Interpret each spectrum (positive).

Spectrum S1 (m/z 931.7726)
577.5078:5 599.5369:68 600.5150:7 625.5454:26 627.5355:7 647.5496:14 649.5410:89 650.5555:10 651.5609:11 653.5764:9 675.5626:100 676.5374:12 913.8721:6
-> Composition C59H104NaO6+; not identified further. This scan alone may not settle the call. Observed at 28.0 min.

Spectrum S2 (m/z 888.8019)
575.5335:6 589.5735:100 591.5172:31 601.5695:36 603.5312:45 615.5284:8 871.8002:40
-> Best ion formula, uncertain: C56H106NO6+. This scan alone may not settle the call. Observed at 27.9 min.

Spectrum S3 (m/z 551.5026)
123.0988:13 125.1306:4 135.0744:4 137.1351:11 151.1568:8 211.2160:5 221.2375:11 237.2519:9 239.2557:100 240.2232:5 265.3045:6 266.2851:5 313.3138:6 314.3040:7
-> Composition C35H67O4+; not identified further. This scan alone may not settle the call. Observed at 27.8 min.

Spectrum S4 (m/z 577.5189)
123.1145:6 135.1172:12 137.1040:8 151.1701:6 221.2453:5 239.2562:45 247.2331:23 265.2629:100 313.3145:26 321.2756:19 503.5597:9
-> Composition C37H69O4+; not identified further. This scan alone may not settle the call. Observed at 28.3 min.

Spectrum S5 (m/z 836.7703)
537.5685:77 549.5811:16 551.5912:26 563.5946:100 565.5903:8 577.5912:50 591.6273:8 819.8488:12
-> Best ion formula, uncertain: C52H102NO6+. This scan alone may not settle the call. Observed at 27.9 min.

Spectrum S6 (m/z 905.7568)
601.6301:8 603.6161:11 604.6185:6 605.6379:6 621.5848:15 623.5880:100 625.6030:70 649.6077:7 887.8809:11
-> Best ion formula, uncertain: C59H101O6+. This scan alone may not settle the call. Observed at 27.8 min.

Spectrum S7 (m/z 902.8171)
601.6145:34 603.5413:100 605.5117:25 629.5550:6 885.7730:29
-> Composition C57H108NO6+; not identified further. This scan alone may not settle the call. Observed at 28.3 min.

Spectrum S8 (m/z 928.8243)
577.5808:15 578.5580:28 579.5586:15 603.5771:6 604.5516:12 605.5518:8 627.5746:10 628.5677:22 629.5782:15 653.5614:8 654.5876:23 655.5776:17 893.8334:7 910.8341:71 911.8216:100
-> Composition C59H108NO6+; not identified further. What was isolated is the M+2 isotope of that ion. Observed at 28.0 min.

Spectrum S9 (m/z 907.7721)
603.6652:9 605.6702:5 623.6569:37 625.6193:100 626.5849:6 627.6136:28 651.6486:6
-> Composition C57H104NaO6+; not identified further. This scan alone may not settle the call. Observed at 28.3 min.

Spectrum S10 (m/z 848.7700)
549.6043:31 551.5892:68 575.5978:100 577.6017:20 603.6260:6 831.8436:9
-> Composition C53H102NO6+; not identified further. This scan alone may not settle the call. Observed at 27.8 min.

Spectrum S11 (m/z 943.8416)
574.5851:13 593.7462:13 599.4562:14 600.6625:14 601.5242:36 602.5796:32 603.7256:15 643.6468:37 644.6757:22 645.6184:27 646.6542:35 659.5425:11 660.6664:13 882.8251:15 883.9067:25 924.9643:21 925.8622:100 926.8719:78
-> Best ion formula, uncertain: C59H111N2O6+. This ion alone may not settle the call. Observed at 28.3 min.

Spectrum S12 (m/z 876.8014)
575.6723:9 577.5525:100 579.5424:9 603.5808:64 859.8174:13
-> Composition C55H106NO6+; not identified further. This scan alone may not settle the call. Observed at 28.3 min.

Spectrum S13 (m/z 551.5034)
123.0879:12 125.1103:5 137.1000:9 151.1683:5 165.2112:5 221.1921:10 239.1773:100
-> Composition C35H67O4+; not identified further. This scan alone may not settle the call. Observed at 28.2 min.

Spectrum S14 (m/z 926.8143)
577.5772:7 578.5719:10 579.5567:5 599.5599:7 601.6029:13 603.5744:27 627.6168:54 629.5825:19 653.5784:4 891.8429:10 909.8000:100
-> Composition C59H108NO6+; not identified further. This scan alone may not settle the call. Observed at 27.8 min.

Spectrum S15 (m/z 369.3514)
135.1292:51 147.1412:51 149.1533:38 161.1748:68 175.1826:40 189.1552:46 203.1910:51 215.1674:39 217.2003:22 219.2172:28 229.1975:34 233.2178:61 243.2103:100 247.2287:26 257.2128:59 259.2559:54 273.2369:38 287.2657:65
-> Best ion formula, uncertain: C27H45+. This scan alone may not settle the call. Much of the strong signal is not assigned to this ion. Observed at 27.9 min.

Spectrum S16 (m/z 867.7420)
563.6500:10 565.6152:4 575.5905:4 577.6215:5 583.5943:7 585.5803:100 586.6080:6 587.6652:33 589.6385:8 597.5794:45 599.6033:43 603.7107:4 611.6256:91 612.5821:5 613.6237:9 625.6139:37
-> Best ion formula, uncertain: C54H100NaO6+. This scan alone may not settle the call. Observed at 28.0 min.

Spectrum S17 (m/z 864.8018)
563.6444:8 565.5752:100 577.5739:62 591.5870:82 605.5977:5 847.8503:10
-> Composition C54H106NO6+; not identified further. This scan alone may not settle the call. Observed at 28.4 min.

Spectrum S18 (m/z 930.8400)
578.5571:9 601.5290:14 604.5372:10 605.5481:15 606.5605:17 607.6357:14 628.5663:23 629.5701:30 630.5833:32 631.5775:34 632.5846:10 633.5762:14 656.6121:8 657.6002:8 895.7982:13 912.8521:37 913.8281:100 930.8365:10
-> Best ion formula, uncertain: C59H110NO6+. What was isolated is the M+2 isotope of that ion. Observed at 28.4 min.

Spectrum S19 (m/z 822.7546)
521.4691:4 523.4461:66 549.4767:100[C34H63NO4+•] 551.4802:41 577.5065:38[C36H67NO4+•] 805.6846:10
-> Best ion formula, uncertain: C51H100NO6+. Likely class: Glycerolipids. Observed at 27.8 min.

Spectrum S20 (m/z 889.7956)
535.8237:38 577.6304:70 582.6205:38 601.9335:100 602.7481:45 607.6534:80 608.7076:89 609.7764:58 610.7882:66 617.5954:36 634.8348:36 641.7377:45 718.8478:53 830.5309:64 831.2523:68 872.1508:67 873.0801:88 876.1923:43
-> Best ion formula, uncertain: C55H105N2O6+. This ion alone may not settle the call. Observed at 27.8 min.

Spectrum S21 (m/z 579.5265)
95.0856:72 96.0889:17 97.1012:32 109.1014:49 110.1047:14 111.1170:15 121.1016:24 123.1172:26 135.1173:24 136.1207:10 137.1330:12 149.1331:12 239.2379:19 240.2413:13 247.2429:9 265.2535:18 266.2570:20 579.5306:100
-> By mass alone: 149.1331 C11H17+, 137.1330 C10H17+, 135.1173 C10H15+, 123.1172 C9H15+, 121.1016 C9H13+, 111.1170 C8H15+, 109.1014 C8H13+, 97.1012 C7H13+, 95.0856 C7H11+. Ranked ion formulas (unconfirmed): C39H67N2O+, score 0.15. Observed at 28.2 min.

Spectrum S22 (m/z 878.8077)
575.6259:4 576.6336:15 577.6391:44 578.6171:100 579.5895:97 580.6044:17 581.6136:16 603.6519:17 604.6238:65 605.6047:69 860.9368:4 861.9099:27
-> Best ion formula, uncertain: C55H106NO6+. What was isolated is the M+2 isotope of that ion. Observed at 28.3 min.

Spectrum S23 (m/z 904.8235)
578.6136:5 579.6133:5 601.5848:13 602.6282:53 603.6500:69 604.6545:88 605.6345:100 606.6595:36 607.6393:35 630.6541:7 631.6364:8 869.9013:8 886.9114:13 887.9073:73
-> Composition C57H108NO6+; not identified further. What was isolated is the M+2 isotope of that ion. Observed at 28.3 min.

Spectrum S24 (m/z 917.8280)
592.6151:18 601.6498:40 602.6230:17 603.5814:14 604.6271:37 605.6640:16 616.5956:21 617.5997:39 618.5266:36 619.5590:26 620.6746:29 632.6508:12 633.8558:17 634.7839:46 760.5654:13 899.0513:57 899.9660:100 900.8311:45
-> Best ion formula, uncertain: C57H109N2O6+. This ion alone may not settle the call. Observed at 28.2 min.

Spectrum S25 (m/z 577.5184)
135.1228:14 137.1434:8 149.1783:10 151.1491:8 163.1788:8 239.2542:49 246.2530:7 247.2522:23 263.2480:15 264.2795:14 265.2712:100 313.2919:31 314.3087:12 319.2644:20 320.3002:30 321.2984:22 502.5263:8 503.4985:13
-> Composition C37H69O4+; not identified further. This scan alone may not settle the call. Observed at 27.8 min.

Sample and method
Acquired on: LTQ Velos ETD
This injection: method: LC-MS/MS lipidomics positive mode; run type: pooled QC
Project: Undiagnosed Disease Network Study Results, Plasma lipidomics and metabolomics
